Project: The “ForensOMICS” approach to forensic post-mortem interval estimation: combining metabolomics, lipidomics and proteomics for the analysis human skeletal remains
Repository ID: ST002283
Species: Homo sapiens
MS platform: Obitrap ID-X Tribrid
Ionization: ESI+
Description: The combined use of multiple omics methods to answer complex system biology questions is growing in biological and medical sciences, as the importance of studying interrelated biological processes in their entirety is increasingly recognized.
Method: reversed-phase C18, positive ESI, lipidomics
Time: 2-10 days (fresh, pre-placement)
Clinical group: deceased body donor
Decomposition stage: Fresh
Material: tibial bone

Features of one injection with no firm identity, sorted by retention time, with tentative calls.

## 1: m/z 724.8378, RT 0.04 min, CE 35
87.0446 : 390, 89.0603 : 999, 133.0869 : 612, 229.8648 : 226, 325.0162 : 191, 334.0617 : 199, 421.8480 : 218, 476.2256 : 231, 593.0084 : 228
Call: Small ions: 89.0603 C4H9O2+, 87.0446 C4H7O2+.

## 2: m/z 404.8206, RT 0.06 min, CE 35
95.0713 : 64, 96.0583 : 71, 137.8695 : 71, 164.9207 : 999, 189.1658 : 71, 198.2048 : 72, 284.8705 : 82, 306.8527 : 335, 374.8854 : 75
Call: Reads as inorganic or metal-containing ion.

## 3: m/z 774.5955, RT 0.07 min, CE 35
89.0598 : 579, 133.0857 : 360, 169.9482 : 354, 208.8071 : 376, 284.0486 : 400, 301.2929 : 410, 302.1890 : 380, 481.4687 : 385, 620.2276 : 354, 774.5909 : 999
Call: Tentative composition C39H84NO13+. A better scan would help confirm this.

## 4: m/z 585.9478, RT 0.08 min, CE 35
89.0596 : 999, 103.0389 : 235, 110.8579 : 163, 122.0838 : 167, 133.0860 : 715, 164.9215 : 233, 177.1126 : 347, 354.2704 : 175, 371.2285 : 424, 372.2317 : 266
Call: Small ions: 103.0389 C4H7O3+, 89.0596 C4H9O2+.

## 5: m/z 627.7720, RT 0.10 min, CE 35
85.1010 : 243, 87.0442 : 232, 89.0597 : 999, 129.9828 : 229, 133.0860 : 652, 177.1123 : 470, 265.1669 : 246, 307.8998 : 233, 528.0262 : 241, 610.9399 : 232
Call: Small ions: 89.0597 C4H9O2+, 87.0442 C4H7O2+, 85.1010 C6H13+. The spectrum may be mixed.

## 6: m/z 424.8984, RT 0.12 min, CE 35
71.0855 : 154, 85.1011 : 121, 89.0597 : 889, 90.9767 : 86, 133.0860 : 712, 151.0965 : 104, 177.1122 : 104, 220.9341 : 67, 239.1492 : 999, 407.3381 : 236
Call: Small ions: 151.0965 C6H15O4+, 89.0597 C4H9O2+, 85.1011 C6H13+, 71.0855 C5H11+.

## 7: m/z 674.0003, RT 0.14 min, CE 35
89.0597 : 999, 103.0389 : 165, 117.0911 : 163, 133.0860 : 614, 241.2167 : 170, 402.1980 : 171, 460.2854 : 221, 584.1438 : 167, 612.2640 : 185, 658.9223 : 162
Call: Small ions: 117.0911 C6H13O2+, 103.0389 C4H7O3+, 89.0597 C4H9O2+.

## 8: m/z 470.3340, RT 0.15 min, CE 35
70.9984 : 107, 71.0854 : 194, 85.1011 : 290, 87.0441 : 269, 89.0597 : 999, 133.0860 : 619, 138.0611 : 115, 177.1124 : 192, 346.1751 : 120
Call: Tentative composition C22H48NO9+. The spectrum may be mixed.
Chance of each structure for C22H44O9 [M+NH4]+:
- 0.13 CCCCCCOCCOCCOCCOCCOCCOCCOCCOC(C)=O
- 0.07 CCCCCCOCCOCCOCCOCCOCCOCCOCCC(=O)OC
- 0.80 not listed
Peak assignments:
- 71.0854 = C5H11+
- 85.1011 = C6H13+
- 87.0441 = C4H7O2+
- 89.0597 = C4H9O2+
- 177.1124 = C8H17O4+

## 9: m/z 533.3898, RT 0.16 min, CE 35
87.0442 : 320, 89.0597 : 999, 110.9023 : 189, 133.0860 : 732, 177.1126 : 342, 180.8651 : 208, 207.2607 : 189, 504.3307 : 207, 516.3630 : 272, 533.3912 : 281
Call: Formula candidates: C26H53N4O7+ (score 0.16, explains 62%). Losses from the precursor: NH3 to 516.3630. Small ions: 89.0597 C4H9O2+, 87.0442 C4H7O2+.

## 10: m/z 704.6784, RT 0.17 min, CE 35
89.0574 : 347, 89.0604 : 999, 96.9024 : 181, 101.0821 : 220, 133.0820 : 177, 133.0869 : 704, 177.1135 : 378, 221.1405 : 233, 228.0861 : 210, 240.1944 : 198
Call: Small ions: 101.0821 C3H9N4+, 89.0604 C4H9O2+.

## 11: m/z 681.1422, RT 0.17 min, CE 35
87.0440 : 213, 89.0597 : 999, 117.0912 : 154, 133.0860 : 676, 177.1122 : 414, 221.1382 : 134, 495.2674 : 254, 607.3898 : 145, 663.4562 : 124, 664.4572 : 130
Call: Small ions: 117.0912 C6H13O2+, 89.0597 C4H9O2+, 87.0440 C4H7O2+. The spectrum may be mixed.

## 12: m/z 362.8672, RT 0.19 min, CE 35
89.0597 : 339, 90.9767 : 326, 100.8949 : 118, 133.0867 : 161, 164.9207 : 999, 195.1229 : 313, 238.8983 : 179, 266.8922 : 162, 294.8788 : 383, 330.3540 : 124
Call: Reads as inorganic or metal-containing ion. The spectrum may be mixed.

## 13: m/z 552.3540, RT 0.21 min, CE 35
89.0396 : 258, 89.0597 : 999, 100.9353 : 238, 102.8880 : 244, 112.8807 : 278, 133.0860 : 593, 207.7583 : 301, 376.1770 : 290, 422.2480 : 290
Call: Small ions: 89.0597 C4H9O2+. The spectrum may be mixed.

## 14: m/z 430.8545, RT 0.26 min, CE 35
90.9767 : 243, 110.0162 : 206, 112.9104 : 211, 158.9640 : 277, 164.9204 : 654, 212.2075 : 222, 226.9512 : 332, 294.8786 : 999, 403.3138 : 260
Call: Reads as inorganic or metal-containing ion.

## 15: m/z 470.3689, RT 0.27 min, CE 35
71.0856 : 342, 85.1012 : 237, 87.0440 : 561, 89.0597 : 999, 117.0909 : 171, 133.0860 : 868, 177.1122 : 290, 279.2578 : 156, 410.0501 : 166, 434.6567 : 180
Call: [M+NH4]+ of C23H48O8; a weak lead is CCCCCCCCCOCCOCCOCCOCCOCCOCCOCCO or something close to it. Class: Organooxygen compounds. The spectrum may be mixed.
Chance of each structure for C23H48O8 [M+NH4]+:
- 0.23 CCCCCCCCCOCCOCCOCCOCCOCCOCCOCCO
- 0.03 CCC(C)CCCCCOCCOCCOCCOCCOCCOCCOCCO (in silico)
- 0.03 CC(C)CCCCCCOCCOCCOCCOCCOCCOCCOCCO (in silico)
- 0.71 not listed
Peak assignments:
- 71.0856 = C5H11+
- 85.1012 = C6H13+
- 87.0440 = C4H7O2+
- 89.0597 = C4H9O2+
- 117.0909 = C6H13O2+
- 177.1122 = C8H17O4+
